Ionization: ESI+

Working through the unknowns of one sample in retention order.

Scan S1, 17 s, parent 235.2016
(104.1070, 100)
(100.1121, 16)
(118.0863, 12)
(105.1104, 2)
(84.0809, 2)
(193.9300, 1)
Low-mass fragments fit 118.0863 C5H12NO2+, 104.1070 C5H14NO+, 100.1121 C6H14N+. Tentative formulas, best first: C11H27N2O3+, score 0.71. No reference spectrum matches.

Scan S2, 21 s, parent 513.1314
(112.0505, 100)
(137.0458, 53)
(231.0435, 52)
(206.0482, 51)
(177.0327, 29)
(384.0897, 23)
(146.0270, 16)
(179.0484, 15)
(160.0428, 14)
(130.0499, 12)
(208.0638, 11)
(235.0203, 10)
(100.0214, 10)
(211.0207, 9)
Losses from the precursor: C5H7NO3 to 384.0897. Low-mass fragments fit 137.0458 C5H5N4O+, 130.0499 C5H8NO3+, 112.0505 C4H6N3O+. Tentative formulas, best first: C17H29N4O10S2+, score 0.10. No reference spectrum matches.

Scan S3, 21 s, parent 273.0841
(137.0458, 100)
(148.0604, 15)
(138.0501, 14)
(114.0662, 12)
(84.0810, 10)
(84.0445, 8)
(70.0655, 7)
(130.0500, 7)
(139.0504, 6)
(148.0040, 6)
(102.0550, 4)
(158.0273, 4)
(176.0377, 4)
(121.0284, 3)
The ion at 137.0458 would be the monomer if this is a proton-bound dimer. Low-mass fragments fit 137.0458 C5H5N4O+, 114.0662 C4H8N3O+, 84.0810 C5H10N+, 84.0445 C4H6NO+, 70.0655 C4H8N+. No formula scored well. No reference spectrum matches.

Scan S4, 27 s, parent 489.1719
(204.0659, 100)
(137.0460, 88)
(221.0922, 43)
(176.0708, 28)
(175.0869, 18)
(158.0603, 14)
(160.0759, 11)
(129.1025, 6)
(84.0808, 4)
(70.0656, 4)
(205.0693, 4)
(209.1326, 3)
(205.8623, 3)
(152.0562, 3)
Low-mass fragments fit 137.0460 C5H5N4O+, 129.1025 C6H13N2O+. No formula scored well. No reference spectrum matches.

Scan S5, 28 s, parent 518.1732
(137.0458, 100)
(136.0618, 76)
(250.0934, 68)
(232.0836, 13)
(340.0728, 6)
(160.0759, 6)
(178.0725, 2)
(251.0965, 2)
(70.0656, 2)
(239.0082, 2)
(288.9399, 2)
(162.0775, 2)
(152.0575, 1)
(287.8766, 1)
Low-mass fragments fit 137.0458 C5H5N4O+, 136.0618 C5H6N5+. Tentative formulas, best first: C19H28N5O12+, score 0.12. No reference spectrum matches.

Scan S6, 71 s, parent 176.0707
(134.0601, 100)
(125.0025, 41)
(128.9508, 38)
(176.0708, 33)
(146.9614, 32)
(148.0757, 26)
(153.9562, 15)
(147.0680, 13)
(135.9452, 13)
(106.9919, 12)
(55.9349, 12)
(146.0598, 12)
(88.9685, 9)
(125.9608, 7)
Losses from the precursor: CO to 148.0757, CH2O to 146.0598, C2H2O to 134.0601. Ion formula probably C10H10NO2+. The call may need more than this one scan.

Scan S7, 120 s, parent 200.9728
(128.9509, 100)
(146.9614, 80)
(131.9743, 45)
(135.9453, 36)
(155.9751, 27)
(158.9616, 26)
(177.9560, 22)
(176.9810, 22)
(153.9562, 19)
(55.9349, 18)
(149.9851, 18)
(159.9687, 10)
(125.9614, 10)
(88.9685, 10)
Probably not a sample metabolite as such: iron adduct ion, FeC5H7NO4+.

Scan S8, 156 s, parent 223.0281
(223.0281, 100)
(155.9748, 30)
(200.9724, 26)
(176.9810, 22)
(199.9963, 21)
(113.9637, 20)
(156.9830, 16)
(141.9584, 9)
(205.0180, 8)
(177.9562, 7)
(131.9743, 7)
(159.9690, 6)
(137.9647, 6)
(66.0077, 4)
Reads as inorganic or metal-containing ion.
